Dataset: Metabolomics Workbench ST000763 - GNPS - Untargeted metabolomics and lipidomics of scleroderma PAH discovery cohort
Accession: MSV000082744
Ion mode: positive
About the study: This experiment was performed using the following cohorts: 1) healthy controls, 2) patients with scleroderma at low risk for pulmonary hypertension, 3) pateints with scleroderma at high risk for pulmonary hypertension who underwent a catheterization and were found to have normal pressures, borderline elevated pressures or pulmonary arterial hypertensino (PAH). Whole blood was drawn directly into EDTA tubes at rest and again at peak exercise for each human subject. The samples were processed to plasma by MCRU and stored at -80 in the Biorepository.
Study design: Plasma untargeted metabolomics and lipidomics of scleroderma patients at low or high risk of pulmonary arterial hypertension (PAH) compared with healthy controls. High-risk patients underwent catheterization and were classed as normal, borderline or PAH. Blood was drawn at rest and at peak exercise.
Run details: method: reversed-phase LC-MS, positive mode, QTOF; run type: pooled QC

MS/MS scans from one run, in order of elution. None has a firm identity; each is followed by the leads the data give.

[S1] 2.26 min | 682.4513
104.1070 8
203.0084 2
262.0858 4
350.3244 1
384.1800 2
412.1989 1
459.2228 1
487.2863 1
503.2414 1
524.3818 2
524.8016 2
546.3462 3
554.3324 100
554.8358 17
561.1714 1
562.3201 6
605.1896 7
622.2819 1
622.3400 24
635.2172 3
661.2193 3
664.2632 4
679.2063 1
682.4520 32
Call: Small ions: 104.1070 C5H14NO+. Formula candidates: C37H64NO10+, score 0.14. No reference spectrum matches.

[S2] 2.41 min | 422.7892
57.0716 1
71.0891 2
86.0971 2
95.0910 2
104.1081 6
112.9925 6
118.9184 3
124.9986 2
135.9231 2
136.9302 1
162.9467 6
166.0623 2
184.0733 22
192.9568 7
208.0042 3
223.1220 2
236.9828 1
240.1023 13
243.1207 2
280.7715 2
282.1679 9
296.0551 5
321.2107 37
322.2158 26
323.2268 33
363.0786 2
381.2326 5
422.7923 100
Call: Small ions: 104.1081 C5H14NO+, 86.0971 C5H12N+. Often a marker: 104.1081 (choline); isomers are possible. No confident formula. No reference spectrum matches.

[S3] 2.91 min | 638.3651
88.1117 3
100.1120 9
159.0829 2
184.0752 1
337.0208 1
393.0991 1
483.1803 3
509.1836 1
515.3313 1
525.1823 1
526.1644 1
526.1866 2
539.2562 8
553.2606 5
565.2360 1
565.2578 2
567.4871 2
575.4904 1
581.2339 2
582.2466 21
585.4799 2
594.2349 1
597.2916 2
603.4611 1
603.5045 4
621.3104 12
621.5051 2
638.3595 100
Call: Small ions: 100.1120 C6H14N+, 88.1117 C5H14N+. No confident formula. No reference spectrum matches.

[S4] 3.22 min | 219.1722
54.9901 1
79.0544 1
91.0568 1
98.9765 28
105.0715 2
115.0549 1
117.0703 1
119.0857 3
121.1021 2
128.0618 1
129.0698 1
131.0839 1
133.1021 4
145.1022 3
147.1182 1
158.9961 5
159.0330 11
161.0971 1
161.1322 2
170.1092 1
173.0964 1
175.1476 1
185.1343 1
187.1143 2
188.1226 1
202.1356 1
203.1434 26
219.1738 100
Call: Small ions: 161.1322 C12H17+, 145.1022 C11H13+. No confident formula. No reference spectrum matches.

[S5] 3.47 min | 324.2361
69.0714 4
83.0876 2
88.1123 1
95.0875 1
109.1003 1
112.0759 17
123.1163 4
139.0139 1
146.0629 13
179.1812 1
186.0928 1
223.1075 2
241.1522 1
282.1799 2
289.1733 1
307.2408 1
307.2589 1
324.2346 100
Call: Formula candidates: C19H34NOS+, score 0.52. The first would be C19H33NOS as [M+H]+. Under C19H34NOS+: fragments: 146.0629 C6H12NOS+, 123.1163 C9H15+, 112.0759 C6H10NO+. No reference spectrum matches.

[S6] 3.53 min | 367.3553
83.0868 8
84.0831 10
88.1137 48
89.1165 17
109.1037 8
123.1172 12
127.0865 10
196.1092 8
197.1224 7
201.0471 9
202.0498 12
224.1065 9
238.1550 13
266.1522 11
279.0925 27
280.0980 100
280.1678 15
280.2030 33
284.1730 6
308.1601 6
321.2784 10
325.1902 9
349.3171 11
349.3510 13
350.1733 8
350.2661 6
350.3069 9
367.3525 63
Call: Tentative composition C24H47O2+. The call may need more than this one scan.

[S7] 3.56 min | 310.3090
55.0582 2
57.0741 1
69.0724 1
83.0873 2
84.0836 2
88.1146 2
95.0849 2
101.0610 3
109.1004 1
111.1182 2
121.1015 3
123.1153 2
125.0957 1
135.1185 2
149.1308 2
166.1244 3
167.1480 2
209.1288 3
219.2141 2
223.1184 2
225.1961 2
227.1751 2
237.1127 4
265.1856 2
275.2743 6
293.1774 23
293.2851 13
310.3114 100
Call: The ion is C20H40NO+. This scan alone may not settle the call.

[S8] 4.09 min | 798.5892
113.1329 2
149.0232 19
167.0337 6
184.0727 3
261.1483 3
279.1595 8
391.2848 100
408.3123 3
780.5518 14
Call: Tentative composition C48H80NO8+. This ion alone may not settle the call. (p = 0.82).
Peaks:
- 149.0232: C8H5O3+
- 167.0337: C8H7O4+
- 279.1595: C16H23O4+
- 391.2848: C24H39O4+
- 780.5518: C48H76O8+•

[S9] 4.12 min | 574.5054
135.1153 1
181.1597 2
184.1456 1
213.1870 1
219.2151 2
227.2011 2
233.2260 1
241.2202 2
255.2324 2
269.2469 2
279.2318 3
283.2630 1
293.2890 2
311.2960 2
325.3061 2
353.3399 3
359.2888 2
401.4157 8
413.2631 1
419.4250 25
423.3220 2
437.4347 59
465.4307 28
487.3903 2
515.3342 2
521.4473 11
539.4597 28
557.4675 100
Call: C33H68NO6+; most likely C33H64O6 as [M+NH4]+. No structure assigned.

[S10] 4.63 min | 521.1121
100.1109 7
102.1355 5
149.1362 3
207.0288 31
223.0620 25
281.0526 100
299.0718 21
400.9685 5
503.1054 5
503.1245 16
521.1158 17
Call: Likely siloxane background ion. (p = 0.95)

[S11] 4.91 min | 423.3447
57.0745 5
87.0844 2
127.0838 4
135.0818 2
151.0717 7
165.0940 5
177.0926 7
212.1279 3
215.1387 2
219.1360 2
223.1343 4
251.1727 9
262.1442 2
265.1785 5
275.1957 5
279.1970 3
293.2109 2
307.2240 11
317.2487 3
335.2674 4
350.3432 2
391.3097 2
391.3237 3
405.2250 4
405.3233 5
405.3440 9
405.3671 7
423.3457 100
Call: Tentative composition C26H47O4+. This scan alone may not settle the call.

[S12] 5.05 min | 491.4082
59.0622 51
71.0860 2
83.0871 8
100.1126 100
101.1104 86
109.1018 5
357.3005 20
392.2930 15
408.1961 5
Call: Small ions: 109.1018 C8H13+, 100.1126 C6H14N+. No confident formula. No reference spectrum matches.

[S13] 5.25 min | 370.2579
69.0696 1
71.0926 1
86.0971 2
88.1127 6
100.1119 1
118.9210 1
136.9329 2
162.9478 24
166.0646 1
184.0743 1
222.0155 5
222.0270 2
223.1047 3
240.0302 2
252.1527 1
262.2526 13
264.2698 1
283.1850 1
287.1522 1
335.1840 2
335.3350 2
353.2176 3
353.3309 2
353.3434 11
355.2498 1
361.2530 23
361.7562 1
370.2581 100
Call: Small ions: 100.1119 C6H14N+, 88.1127 C5H14N+, 86.0971 C5H12N+. No confident formula. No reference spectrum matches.

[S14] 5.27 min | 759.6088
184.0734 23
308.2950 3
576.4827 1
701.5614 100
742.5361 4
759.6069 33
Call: Formula candidates: C42H83N2O9+, score 0.16. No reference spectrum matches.

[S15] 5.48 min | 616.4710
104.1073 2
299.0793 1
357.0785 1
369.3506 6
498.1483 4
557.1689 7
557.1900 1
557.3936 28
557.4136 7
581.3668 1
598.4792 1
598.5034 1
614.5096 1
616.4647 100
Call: A weak lead: LPC O-24:0, C32H68NO6P, [M+Na]+. This scan alone may not settle the call. (p = 0.65).
Peaks:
- 104.1073: C5H14NO+
- 557.3936: C29H59NaO6P+ (loss of C3H9N)
- 616.4647: C32H68NNaO6P+ precursor

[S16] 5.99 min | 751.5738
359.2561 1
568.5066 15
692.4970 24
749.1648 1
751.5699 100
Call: Likely the lipid SM 36:2;O2 (C41H81N2O6P, [M+Na]+). (p = 0.82).
Peaks:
- 692.4970: C38H72NNaO6P+ (loss of C3H9N)
- 751.5699: C41H81N2NaO6P+ precursor

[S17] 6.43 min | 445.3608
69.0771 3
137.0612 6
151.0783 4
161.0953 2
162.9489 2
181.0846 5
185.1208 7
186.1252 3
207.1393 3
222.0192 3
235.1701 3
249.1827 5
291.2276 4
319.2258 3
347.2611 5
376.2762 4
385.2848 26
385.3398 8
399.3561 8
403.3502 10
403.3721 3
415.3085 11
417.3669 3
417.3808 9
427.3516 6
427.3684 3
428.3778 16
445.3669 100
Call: Mass differences fit H2O to 427.3516, C2H2O to 403.3502, CH2O2 to 399.3561, C2H4O2 to 385.3398. No confident formula. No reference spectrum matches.

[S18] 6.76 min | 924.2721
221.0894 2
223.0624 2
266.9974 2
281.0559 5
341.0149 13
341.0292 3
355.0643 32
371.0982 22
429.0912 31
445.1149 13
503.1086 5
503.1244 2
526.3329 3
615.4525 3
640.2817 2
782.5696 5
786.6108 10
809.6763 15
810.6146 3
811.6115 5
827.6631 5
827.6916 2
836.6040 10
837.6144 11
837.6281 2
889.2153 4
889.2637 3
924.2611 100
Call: Likely siloxane background ion. This scan alone may not settle the call. (p = 0.87)

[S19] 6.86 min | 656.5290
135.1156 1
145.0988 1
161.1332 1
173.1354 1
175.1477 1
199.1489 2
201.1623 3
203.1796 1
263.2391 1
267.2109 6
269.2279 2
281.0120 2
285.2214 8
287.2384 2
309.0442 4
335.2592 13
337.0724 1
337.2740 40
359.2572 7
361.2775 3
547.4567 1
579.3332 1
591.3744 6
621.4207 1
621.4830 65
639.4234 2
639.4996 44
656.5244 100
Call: Tentative composition C41H70NO5+. Class: Glycerolipids. (p = 0.86).
Peaks:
- 267.2109: C20H27+
- 285.2214: C20H29O+
- 335.2592: C21H35O3+
- 337.2740: C21H37O3+
- 359.2572: C23H35O3+
- 639.4996: C41H67O5+ (loss of NH3)
- 656.5244: C41H70NO5+ precursor
